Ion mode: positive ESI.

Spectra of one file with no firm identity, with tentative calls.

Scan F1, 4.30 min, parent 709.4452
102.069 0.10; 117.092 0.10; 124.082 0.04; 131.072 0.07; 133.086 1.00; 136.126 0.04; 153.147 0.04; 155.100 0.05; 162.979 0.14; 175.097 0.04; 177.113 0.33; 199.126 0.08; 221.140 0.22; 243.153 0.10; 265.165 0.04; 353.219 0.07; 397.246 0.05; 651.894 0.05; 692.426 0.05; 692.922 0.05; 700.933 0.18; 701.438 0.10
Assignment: Low-mass fragments fit 131.072 C6H11O3+, 117.092 C6H13O2+. No formula scored well. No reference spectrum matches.

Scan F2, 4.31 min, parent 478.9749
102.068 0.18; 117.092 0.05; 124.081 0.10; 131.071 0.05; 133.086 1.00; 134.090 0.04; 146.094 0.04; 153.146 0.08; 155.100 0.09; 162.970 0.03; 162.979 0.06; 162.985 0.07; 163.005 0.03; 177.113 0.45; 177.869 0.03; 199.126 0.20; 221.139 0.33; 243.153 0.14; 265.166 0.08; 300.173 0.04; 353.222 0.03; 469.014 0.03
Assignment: Low-mass fragments fit 133.086 C6H13O3+, 117.092 C6H13O2+. No formula scored well. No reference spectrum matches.

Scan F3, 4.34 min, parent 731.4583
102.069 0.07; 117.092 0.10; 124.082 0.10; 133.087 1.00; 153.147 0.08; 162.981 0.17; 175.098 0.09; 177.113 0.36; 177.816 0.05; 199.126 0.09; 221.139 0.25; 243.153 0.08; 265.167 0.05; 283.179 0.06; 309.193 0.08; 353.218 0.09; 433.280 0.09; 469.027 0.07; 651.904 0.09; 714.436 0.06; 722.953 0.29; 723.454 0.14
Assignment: Tentative composition C38H67O13+. (p = 0.66)
